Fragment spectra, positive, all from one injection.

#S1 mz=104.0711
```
* 58.0652(90) "C3H8N+"
* 60.0810(234) "C3H10N+"
* 69.0337(414) "C4H5O+"
* 86.0599(289) "C4H8NO+"
* 87.0441(1000) "C4H7O2+"
```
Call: Likely gamma-Aminobutyric acid, NCCCC(=O)O (C4H9NO2, [M+H]+). Confidence 0.74. tR 73 s.
Candidates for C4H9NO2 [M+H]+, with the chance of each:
gamma-Aminobutyric acid, NCCCC(=O)O, p=0.74
something else, p=0.26

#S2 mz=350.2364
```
* 67.0541(40) "C5H7+"
* 69.0698(46) "C5H9+"
* 79.0541(85) "C6H7+"
* 81.0698(61) "C6H9+"
* 83.0856(45) "C6H11+"
* 91.0541(37)
* 93.0699(72) "C7H9+"
* 95.0854(77) "C7H11+"
* 97.1013(35)
* 105.9959(146) "C2H4NO2S+"
* 107.0859(60) "C8H11+"
* 109.1012(46) "C8H13+"
* 121.1014(64) "C9H13+"
* 124.0063(1000) "C2H6NO3S+"
* 126.0025(44)
* 135.1169(46) "C10H15+"
* 150.0222(60) "C4H8NO3S+"
* 164.0377(91) "C5H10NO3S+"
* 250.2532(78) "C17H32N+"
* 332.2258(329) "C17H34NO3S+"
* 333.2289(66)
* 350.2370(97) "C17H36NO4S+ precursor"
```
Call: C17H36NO4S+; most likely C17H35NO4S as [M+H]+. No structure assigned. Confidence 0.74. tR 838 s.

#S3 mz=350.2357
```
* 67.0417(24)
* 67.0539(25)
* 69.0701(28)
* 79.0541(49) "C6H7+"
* 80.0493(26)
* 81.0565(25)
* 81.0698(30)
* 82.0649(167) "C5H8N+"
* 83.0854(24)
* 93.0693(26)
* 95.0728(30)
* 95.0859(22)
* 96.0811(59) "C6H10N+"
* 110.0960(22)
* 124.0060(51) "C2H6NO3S+"
* 138.0220(93) "C3H8NO3S+"
* 150.0220(144) "C4H8NO3S+"
* 250.2526(974) "C17H32N+"
* 251.2563(200)
* 332.2255(1000) "C17H34NO3S+"
* 333.2291(187)
* 334.2234(50)
```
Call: C17H36NO4S+; most likely C17H35NO4S as [M+H]+. No structure assigned. Confidence 0.88. tR 863 s.

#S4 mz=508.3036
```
* 69.0688(50)
* 70.0652(72) "C4H8N+"
* 128.1070(77) "C7H14NO+"
* 168.0422(158) "C4H11NO4P+"
* 226.0839(185) "C7H17NO5P+"
* 283.2270(1000) "C17H31O3+"
* 284.2310(208)
```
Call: Tentatively CCCCC=CCCCCCCCC(=O)OCC(O)COP(=O)(O)OCCNC(=O)CCCC or a related isomer (C24H46NO8P, [M+H]+). Class: Glycerophospholipids. Confidence 0.68. tR 869 s.
Candidates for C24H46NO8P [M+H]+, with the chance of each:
CCCCC=CCCCCCCCC(=O)OCC(O)COP(=O)(O)OCCNC(=O)CCCC, p=0.68
something else, p=0.32

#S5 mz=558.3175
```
* 69.0702(66) "C5H9+"
* 81.0700(56) "C6H9+"
* 83.0853(59) "C6H11+"
* 93.0701(55) "C7H9+"
* 97.1016(46) "C7H13+"
* 120.9663(245)
* 128.1077(59) "C7H14NO+"
* 150.0906(111) "C9H12NO+"
* 164.0089(196) "C2H8NNaO4P+"
* 190.0243(839) "C4H10NNaO4P+"
* 230.0547(74) "C7H14NNaO4P+"
* 248.0665(1000) "C7H16NNaO5P+"
* 249.0703(105)
* 311.2592(302) "C19H35O3+"
* 312.2634(90)
* 431.2181(686)
* 432.2211(171)
* 500.2754(393)
* 501.2799(105)
* 558.3184(57) "C26H50NNaO8P+ precursor"
```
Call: Tentatively CCCCCCC=CCCCCCCCC(=O)OCC(O)COP(=O)(O)OCCNC(=O)CCCC or a related isomer (C26H50NO8P, [M+Na]+). Class: Glycerophospholipids. Another ion of the same compound would help confirm this. Confidence 0.62. tR 966 s.

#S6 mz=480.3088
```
* 72.0808(107) "C4H10N+"
* 83.0857(40) "C6H11+"
* 170.0584(489) "C4H13NO4P+"
* 311.2594(1000) "C19H35O3+"
* 312.2630(237)
```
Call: Ion formula probably C23H47NO7P+. The call may need more than this one scan. Confidence 0.73. tR 978 s.
Candidates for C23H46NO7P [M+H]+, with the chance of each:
CCCCCCCC=CCCCCCCCC(=O)OCC(O)COP(=O)(O)OCCNC (in silico), p=0.07
something else, p=0.93

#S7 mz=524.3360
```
* 70.0653(44) "C4H8N+"
* 71.0857(19)
* 128.1072(78) "C7H14NO+"
* 168.0424(205) "C4H11NO4P+"
* 226.0841(262) "C7H17NO5P+"
* 243.2328(20)
* 299.2588(1000) "C18H35O3+"
* 300.2629(167)
* 301.2637(19)
* 522.3069(19)
```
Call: Tentatively CCCCCCCCCCCCCCC(=O)OCC(O)COP(=O)(O)OCCNC(=O)CCCC or a related isomer (C25H50NO8P, [M+H]+). Class: Glycerophospholipids. Confidence 0.65. tR 981 s.
Candidates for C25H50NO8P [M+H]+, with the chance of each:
CCCCCCCCCCCCCCC(=O)OCC(O)COP(=O)(O)OCCNC(=O)CCCC, p=0.65
something else, p=0.35

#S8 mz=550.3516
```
* 67.0541(26)
* 69.0699(45) "C5H9+"
* 79.0541(16)
* 81.0701(31)
* 83.0857(36)
* 84.0811(74) "C5H10N+"
* 93.0702(24)
* 95.0858(34)
* 97.1016(18)
* 109.1018(11)
* 121.1011(13)
* 135.1174(11)
* 142.1231(36)
* 182.0582(1000) "C5H13NO4P+"
* 183.0618(57)
* 237.2229(12)
* 240.1004(536) "C8H19NO5P+"
* 241.1041(51)
* 311.2590(976) "C19H35O3+"
* 312.2626(194)
* 313.2647(19)
* 474.2976(11)
```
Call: Ion formula probably C27H53NO8P+. Class: Glycerophospholipids. Confidence 0.54. tR 986 s.
Candidates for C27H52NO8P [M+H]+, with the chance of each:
CCCCCCC=CCCCCCCCC(=O)OCC(O)COP(=O)(O)OCCNC(=O)CCCCC, p=0.10
something else, p=0.90

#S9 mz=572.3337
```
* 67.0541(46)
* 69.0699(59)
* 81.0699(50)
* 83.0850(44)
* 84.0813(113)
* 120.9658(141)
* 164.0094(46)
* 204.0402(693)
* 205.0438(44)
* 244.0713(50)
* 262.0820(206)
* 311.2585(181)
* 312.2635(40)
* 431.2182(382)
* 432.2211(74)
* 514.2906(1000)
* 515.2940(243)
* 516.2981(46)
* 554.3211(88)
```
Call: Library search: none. No confident formula. By mass alone: 84.0813 C5H10N+, 69.0699 C5H9+. tR 986 s.

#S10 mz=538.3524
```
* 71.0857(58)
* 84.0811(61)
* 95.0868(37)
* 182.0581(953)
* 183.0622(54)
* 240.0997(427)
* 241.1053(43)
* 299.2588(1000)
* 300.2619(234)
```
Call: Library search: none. No confident formula. By mass alone: 84.0811 C5H10N+, 71.0857 C5H11+. tR 1004 s.

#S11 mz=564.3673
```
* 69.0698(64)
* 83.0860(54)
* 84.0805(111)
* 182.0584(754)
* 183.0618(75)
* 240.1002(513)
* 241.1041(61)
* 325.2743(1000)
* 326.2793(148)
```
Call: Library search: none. No confident formula. By mass alone: 84.0805 C5H10N+, 83.0860 C6H11+, 69.0698 C5H9+. tR 1027 s.

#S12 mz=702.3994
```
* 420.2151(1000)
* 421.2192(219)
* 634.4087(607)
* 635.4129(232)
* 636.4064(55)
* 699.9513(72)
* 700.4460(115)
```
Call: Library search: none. Candidate ion formulas, none certain: C37H61KNO9+ (83% of fragment height). tR 1314 s.

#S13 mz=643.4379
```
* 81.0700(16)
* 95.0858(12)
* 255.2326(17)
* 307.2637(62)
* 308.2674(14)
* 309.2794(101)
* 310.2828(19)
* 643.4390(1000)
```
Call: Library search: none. No confident formula. By mass alone: 95.0858 C7H11+, 81.0700 C6H9+. tR 1485 s.

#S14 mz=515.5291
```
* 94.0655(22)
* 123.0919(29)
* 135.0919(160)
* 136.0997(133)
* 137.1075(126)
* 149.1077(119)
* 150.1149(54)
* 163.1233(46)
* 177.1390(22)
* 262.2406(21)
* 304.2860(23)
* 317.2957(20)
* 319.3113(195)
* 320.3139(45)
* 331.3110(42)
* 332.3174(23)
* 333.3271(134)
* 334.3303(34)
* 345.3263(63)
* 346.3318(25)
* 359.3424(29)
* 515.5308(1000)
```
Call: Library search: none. Candidate ion formulas, none certain: C35H67N2+ (88% of fragment height). By mass alone: 163.1233 C10H15N2+, 149.1077 C9H13N2+, 137.1075 C8H13N2+, 135.0919 C8H11N2+, 123.0919 C7H11N2+, 94.0655 C6H8N+. tR 1514 s.

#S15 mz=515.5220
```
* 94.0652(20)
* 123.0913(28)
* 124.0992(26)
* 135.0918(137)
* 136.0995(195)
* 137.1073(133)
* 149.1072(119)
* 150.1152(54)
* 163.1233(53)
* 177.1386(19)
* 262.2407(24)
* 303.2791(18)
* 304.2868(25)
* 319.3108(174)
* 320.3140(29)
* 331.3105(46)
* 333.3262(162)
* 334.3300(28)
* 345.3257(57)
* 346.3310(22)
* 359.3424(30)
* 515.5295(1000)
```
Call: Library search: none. No confident formula. By mass alone: 163.1233 C10H15N2+, 149.1072 C9H13N2+, 137.1073 C8H13N2+, 135.0918 C8H11N2+, 123.0913 C7H11N2+, 94.0652 C6H8N+. tR 1524 s.

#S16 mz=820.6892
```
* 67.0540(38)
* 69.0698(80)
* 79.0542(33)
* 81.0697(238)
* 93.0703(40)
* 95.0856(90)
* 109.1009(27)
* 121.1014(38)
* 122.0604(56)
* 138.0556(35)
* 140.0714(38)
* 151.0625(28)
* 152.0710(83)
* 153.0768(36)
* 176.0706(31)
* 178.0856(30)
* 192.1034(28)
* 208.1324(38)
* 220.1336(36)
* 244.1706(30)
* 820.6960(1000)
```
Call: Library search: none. No confident formula. By mass alone: 140.0714 C7H10NO2+, 138.0556 C7H8NO2+, 121.1014 C9H13+, 109.1009 C8H13+, 95.0856 C7H11+, 93.0703 C7H9+, 81.0697 C6H9+, 79.0542 C6H7+, 69.0698 C5H9+, 67.0540 C5H7+. tR 1525 s.

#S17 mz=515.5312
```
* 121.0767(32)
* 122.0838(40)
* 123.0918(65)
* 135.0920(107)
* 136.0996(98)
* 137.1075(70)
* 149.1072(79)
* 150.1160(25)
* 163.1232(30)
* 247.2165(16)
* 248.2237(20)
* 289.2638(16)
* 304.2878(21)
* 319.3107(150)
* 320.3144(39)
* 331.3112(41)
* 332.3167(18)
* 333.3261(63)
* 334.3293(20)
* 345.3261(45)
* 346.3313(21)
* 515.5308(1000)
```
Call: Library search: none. Candidate ion formulas, none certain: C35H67N2+ (85% of fragment height). By mass alone: 163.1232 C10H15N2+, 149.1072 C9H13N2+, 137.1075 C8H13N2+, 135.0920 C8H11N2+, 123.0918 C7H11N2+. tR 1565 s.

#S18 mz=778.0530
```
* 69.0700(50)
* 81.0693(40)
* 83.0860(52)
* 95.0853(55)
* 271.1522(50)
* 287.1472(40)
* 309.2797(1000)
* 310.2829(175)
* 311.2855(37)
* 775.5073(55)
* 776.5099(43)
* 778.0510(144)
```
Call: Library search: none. No confident formula. By mass alone: 95.0853 C7H11+, 83.0860 C6H11+, 69.0700 C5H9+. tR 1633 s.

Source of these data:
Listed for the study as a whole: Alphaproteobacteria, Gammaproteobacteria, Epsilonproteobacteria, Rubrobacteridae
Instrument: maXis
Extract: acetone extract of biomass
Material: bacterial cells
Method: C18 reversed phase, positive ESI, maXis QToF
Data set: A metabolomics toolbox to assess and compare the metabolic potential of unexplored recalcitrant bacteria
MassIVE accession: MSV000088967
